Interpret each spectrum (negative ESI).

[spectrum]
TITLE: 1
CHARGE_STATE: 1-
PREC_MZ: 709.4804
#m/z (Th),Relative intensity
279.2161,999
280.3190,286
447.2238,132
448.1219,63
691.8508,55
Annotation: Ion formula probably C40H70O8P-. This scan alone may not settle the call. Elutes at 5649 s. Energy setting: 35.

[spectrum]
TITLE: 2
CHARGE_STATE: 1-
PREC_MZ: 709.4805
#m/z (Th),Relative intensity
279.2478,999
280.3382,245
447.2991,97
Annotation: Ion formula probably C40H70O8P-. This scan alone may not settle the call. Elutes at 5672 s. Energy setting: 35.

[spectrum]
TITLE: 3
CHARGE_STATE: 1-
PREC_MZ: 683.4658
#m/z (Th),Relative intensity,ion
253.0861,87,C16H13O3-
255.2235,332,
277.2911,999,C20H37-
279.2382,273,
423.2498,111,
429.3657,49,
549.8101,83,
580.6190,46,
621.0565,43,
622.5115,77,
647.0582,43,
649.0410,57,
663.0717,112,
665.4305,88,
Annotation: Ion formula probably C38H68O8P-. Class: Glycerophospholipids. Estimated probability 0.81. Elutes at 5676 s. Energy setting: 35.

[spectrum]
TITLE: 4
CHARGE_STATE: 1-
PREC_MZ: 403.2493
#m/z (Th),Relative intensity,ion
289.1835,121,
328.2023,46,
359.2594,999,C23H35O3- loss of CO2
385.3541,179,
387.4297,99,
Annotation: Ion formula probably C24H35O5-. Estimated probability 0.79. Elutes at 5699 s. Energy setting: 35.

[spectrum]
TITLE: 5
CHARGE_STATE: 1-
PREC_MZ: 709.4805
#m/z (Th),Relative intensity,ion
279.3051,999,C20H39-
280.2715,257,
447.2386,138,
448.3040,63,
691.3995,46,
692.4851,47,
Annotation: Likely formula C40H71O8P ([M-H]-, ion C40H70O8P-). Class: Glycerophospholipids. This scan alone may not settle the call. Estimated probability 0.80. Elutes at 5705 s. Energy setting: 35.

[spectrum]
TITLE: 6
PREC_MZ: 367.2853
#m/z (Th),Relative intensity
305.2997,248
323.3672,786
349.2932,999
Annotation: Ion formula probably C22H39O4-. Much of the strong signal is not assigned to this ion. Elutes at 5726 s. Energy setting: 35.

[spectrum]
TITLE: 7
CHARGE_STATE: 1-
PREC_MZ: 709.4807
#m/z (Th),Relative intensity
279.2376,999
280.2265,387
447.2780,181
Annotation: Ion formula probably C40H70O8P-. This scan alone may not settle the call. Much of the strong signal is not assigned to this ion. Elutes at 5728 s. Energy setting: 35.

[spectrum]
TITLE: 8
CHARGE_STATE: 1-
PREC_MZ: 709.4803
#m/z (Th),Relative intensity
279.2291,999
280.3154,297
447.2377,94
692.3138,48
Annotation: The ion is C40H70O8P-. This scan alone may not settle the call. Much of the strong signal is not assigned to this ion. Elutes at 5760 s. Energy setting: 35.

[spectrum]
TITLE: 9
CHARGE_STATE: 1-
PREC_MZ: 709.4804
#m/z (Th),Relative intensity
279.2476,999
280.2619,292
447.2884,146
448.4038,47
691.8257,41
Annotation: Ion formula probably C40H70O8P-. This scan alone may not settle the call. Elutes at 5780 s. Energy setting: 35.

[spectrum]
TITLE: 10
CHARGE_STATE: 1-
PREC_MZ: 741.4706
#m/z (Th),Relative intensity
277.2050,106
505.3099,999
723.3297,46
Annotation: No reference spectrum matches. No formula scored well. Elutes at 5792 s. Energy setting: 35.

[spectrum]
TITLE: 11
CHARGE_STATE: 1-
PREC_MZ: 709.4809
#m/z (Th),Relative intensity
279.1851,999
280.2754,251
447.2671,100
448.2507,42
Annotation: Ion formula probably C40H70O8P-. This scan alone may not settle the call. Much of the strong signal is not assigned to this ion. Elutes at 5870 s. Energy setting: 35.

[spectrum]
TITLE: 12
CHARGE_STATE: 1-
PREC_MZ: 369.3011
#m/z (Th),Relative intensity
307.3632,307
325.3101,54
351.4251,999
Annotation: Ion formula probably C22H41O4-. Much of the strong signal is not assigned to this ion. Elutes at 5870 s. Energy setting: 35.

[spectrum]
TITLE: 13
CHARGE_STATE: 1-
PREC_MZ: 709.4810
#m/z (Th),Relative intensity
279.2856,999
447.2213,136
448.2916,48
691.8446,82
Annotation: Ion formula probably C40H70O8P-. This scan alone may not settle the call. Much of the strong signal is not assigned to this ion. Elutes at 5895 s. Energy setting: 35.

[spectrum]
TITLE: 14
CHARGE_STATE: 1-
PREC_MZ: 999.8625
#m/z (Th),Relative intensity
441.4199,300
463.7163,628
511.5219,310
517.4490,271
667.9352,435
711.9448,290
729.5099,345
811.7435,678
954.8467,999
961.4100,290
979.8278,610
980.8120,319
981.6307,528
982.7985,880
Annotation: Ion formula probably C63H115O8-. This scan alone may not settle the call. Much of the strong signal is not assigned to this ion. Elutes at 5911 s. Energy setting: 35.

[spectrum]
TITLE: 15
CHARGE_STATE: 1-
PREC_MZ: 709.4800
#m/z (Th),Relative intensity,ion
279.2460,999,
280.2711,272,
447.2690,112,C26H40O4P-
448.2401,83,
691.4590,64,
692.5859,48,
Annotation: Likely formula C40H71O8P ([M-H]-, ion C40H70O8P-). This scan alone may not settle the call. Estimated probability 0.70. Elutes at 5926 s. Energy setting: 35.
Ranked candidates for C40H71O8P [M-H]-: CCCCCC=CCC=CCCCCCCCC(=O)OCC(COP(=O)(O)OC)OC(=O)CCCCCCCC=CCC=CCCCCC, p=6%; CCCCC=CCC=CCCCCCCCC(=O)OCC(COP(=O)(O)OCC)OC(=O)CCCCCCCC=CCC=CCCCCC, p=3%; none of these, p=91%

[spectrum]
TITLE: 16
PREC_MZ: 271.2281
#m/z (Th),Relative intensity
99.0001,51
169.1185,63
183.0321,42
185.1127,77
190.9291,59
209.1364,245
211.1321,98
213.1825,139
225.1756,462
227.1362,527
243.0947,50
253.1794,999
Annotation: Ion formula probably C16H31O3-. Much of the strong signal is not assigned to this ion. The spectrum may be mixed. Elutes at 5927 s. Energy setting: 35.

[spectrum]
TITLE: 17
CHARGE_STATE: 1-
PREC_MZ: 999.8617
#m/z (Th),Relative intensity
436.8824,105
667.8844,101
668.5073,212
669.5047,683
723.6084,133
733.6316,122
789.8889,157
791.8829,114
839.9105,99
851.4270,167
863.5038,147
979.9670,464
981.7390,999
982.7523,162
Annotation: Ion formula probably C63H115O8-. This scan alone may not settle the call. Much of the strong signal is not assigned to this ion. Elutes at 5955 s. Energy setting: 35.

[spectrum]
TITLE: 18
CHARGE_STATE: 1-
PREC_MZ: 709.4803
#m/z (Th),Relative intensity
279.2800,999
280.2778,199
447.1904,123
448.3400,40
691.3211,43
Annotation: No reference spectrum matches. Formula candidates: C42H65N2O7- 0.11. Elutes at 5975 s. Energy setting: 35.

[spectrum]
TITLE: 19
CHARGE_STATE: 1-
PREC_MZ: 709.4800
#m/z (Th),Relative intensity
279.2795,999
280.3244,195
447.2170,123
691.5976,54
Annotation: Ion formula probably C40H70O8P-. This scan alone may not settle the call. Much of the strong signal is not assigned to this ion. Elutes at 6007 s. Energy setting: 35.

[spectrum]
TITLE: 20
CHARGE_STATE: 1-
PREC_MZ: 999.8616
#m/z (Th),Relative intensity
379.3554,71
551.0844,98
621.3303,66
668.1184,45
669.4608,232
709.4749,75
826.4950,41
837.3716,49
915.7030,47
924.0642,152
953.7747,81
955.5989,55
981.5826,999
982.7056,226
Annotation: Ion formula probably C63H115O8-. This scan alone may not settle the call. Much of the strong signal is not assigned to this ion. Elutes at 6010 s. Energy setting: 35.

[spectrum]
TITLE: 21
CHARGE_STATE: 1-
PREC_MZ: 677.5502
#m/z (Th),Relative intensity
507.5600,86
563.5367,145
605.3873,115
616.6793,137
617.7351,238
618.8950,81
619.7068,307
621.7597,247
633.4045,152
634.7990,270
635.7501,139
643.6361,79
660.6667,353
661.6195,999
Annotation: Likely inorganic or metal-containing ion. Estimated probability 0.65. Elutes at 6044 s. Energy setting: 35.

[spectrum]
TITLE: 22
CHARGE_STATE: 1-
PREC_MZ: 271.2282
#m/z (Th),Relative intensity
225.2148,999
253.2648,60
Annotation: The ion is C16H31O3-. This scan alone may not settle the call. Much of the strong signal is not assigned to this ion. Elutes at 6066 s. Energy setting: 35.

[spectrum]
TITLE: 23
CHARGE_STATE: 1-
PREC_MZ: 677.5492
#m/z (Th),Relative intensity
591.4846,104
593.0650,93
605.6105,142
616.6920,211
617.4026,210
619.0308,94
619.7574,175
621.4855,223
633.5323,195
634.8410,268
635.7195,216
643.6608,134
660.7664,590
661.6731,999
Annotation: Likely inorganic or metal-containing ion. Estimated probability 0.65. Elutes at 6069 s. Energy setting: 35.

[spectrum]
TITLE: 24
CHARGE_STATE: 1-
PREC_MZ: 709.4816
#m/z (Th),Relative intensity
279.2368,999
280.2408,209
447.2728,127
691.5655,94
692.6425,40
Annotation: The ion is C40H70O8P-. This scan alone may not settle the call. Much of the strong signal is not assigned to this ion. Elutes at 6087 s. Energy setting: 35.

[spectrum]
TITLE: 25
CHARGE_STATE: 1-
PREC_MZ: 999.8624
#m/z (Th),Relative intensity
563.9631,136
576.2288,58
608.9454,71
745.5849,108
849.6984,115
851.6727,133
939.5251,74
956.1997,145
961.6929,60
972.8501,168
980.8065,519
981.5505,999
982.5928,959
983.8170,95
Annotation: Ion formula probably C63H115O8-. This scan alone may not settle the call. Much of the strong signal is not assigned to this ion. Elutes at 6092 s. Energy setting: 35.

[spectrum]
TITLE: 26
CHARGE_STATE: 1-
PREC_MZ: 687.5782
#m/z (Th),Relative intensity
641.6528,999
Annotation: Likely inorganic or metal-containing ion. This scan alone may not settle the call. Estimated probability 0.78. Elutes at 6097 s. Energy setting: 35.

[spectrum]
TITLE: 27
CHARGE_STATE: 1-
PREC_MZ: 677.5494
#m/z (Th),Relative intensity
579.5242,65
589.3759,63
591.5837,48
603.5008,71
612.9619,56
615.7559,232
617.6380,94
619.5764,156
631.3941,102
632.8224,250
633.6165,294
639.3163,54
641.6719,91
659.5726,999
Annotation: Likely inorganic or metal-containing ion. Estimated probability 0.65. Elutes at 6107 s. Energy setting: 35.

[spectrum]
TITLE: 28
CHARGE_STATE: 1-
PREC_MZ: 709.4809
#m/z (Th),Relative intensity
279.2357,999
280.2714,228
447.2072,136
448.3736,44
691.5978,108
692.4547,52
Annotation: Ion formula probably C40H70O8P-. Elutes at 6117 s. Energy setting: 35.

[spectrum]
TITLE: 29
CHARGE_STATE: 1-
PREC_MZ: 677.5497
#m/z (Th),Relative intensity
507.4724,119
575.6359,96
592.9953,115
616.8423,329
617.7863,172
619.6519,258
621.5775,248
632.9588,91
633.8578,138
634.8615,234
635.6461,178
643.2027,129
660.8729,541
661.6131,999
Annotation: Likely inorganic or metal-containing ion. Estimated probability 0.65. Elutes at 6127 s. Energy setting: 35.

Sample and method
MS platform: LTQ-FT (Thermo Fisher Scientific)
Sample metadata: blank injection
Data set: LC-MS analysis of parsley
